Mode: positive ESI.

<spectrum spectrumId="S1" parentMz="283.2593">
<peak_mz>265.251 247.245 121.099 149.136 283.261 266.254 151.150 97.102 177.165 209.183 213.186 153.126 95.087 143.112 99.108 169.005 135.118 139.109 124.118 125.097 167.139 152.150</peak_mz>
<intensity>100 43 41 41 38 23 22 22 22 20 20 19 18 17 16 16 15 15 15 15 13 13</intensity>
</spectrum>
The ion is C18H35O2+. A better scan would help confirm this. Much of the strong signal is not assigned to this ion. Retention time: 7.8 min.

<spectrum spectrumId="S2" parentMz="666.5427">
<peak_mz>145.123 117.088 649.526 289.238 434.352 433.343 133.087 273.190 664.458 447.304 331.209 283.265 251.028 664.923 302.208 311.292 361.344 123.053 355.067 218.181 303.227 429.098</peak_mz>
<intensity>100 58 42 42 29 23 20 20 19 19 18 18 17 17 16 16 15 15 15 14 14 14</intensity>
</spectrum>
Best ion formula, uncertain: C36H76NO9+. A better scan would help confirm this. Confidence 0.70. Retention time: 8.0 min.
Peak assignments: 649.526 C36H73O9+ (NH3 lost) | 361.344 C25H45O+ | 311.292 C20H39O2+ | 289.238 C16H33O4+ | 283.265 C18H35O2+ | 145.123 C8H17O2+

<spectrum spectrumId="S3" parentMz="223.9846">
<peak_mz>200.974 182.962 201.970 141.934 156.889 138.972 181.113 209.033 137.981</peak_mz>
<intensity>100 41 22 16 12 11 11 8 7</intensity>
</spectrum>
Likely inorganic or metal-containing ion. Confidence 0.80. Retention time: 8.1 min.

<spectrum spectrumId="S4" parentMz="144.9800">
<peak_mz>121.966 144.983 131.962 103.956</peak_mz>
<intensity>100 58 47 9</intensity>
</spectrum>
Likely inorganic or metal-containing ion. Confidence 0.80. Retention time: 8.1 min.

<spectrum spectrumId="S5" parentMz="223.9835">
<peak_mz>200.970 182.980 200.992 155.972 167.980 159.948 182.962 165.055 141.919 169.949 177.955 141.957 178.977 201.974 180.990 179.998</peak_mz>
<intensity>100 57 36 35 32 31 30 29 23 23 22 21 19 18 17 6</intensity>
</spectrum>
Likely inorganic or metal-containing ion. A better scan would help confirm this. Confidence 0.78. Retention time: 8.1 min.

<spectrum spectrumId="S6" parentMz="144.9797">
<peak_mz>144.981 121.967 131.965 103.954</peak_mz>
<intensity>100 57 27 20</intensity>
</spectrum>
Likely inorganic or metal-containing ion. Confidence 0.80. Retention time: 8.2 min.

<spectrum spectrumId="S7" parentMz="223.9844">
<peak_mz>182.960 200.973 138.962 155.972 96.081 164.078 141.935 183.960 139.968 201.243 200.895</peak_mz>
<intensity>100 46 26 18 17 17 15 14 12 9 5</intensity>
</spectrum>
Likely inorganic or metal-containing ion. A better scan would help confirm this. Confidence 0.78. Retention time: 8.2 min.

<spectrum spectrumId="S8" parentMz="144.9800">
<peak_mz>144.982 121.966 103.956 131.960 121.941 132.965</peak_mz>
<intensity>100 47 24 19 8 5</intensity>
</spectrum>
Likely inorganic or metal-containing ion. Confidence 0.80. Retention time: 8.2 min.

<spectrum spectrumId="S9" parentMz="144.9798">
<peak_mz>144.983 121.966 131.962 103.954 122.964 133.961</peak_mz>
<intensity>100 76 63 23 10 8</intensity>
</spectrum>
Likely inorganic or metal-containing ion. Confidence 0.80. Retention time: 8.2 min.

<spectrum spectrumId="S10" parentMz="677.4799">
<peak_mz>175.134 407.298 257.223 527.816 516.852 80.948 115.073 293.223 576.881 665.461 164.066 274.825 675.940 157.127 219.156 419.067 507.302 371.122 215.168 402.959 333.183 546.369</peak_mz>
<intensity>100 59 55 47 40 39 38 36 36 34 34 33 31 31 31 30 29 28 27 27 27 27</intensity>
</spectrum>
Unknown. Retention time: 8.3 min.

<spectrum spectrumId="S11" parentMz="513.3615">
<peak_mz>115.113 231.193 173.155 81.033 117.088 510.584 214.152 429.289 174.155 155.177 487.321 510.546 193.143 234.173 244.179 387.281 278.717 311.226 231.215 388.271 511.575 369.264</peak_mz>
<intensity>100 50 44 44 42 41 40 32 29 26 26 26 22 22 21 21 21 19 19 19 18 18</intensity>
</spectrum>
By mass alone: 115.113 C7H15O+. Retention time: 8.3 min.

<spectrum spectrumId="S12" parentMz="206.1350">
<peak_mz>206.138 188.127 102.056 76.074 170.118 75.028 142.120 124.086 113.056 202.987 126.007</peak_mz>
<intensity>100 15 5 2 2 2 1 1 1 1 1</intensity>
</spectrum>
By mass alone: 76.074 C3H10NO+. Retention time: 8.5 min.

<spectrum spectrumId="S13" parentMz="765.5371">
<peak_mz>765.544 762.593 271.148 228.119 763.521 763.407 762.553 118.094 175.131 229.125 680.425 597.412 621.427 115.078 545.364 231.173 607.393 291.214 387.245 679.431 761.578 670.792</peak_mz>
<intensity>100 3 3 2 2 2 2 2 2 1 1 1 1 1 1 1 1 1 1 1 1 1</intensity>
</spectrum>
Best ion formula, uncertain: C42H79NaO8P+. Another ion of the same compound would help confirm this. Retention time: 8.7 min.

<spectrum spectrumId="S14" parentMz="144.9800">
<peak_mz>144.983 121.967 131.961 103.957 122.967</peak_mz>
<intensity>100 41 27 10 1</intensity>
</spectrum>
Likely inorganic or metal-containing ion. Confidence 0.80. Retention time: 8.8 min.

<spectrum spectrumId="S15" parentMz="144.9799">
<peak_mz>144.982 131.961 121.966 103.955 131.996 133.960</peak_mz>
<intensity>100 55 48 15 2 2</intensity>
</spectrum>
Likely inorganic or metal-containing ion. A better scan would help confirm this. Confidence 0.70. Retention time: 8.8 min.

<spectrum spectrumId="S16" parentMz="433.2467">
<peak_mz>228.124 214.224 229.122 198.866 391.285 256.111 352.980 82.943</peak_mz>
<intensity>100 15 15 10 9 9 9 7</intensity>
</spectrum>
[2M+Na]+ of C9H19NO4; best candidate, uncertain: Dexpanthenol, CC(C)(CO)C(O)C(=O)NCCCO. Another ion of the same compound would help confirm this. Confidence 0.59. Retention time: 9.3 min.
Peak assignments: 229.122 C15H17O2+ | 228.124 C11H18NO4+

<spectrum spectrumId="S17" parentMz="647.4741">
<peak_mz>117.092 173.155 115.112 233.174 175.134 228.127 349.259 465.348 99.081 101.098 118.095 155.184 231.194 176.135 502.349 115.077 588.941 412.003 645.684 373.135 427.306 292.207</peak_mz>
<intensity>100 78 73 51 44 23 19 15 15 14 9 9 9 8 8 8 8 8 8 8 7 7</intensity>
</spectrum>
By mass alone: 115.077 C6H11O2+, 101.098 C6H13O+. Retention time: 9.3 min.

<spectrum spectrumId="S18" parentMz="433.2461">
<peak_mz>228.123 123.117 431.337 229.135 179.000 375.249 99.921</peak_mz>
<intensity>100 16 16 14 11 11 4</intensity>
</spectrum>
Best ion formula, uncertain: C18H38N2NaO8+. Another ion of the same compound would help confirm this. Confidence 0.64. Retention time: 9.3 min.
Peak assignments: 229.135 C14H17N2O+ | 123.117 C9H15+

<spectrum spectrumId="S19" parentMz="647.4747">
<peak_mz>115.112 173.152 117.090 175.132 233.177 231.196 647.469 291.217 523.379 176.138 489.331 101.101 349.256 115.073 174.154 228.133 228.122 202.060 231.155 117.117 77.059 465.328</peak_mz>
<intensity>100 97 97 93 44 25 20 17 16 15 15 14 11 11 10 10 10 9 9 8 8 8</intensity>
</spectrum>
By mass alone: 77.059 C3H9O2+. Retention time: 9.3 min.

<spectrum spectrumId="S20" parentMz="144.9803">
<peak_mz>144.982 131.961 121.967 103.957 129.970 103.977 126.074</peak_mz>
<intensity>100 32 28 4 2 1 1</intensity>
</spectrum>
Likely inorganic or metal-containing ion. Confidence 0.80. Retention time: 9.4 min.

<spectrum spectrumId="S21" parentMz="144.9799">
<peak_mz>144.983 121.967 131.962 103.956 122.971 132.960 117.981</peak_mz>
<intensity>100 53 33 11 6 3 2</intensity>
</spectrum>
Likely inorganic or metal-containing ion. Confidence 0.80. Retention time: 9.4 min.

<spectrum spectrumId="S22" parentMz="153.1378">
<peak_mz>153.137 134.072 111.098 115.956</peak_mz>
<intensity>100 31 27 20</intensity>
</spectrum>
Best ion formula, uncertain: C9H17N2+. Retention time: 9.4 min.

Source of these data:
Organism or sample type: Homo sapiens
Mass spectrometer: maXis
Preparation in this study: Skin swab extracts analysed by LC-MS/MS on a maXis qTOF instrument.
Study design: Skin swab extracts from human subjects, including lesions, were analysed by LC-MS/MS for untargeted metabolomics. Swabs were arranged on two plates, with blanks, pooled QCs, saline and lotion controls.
This injection: material: skin swab extract
Study: skin swabs
Tags: skin swabs, lesions
MassIVE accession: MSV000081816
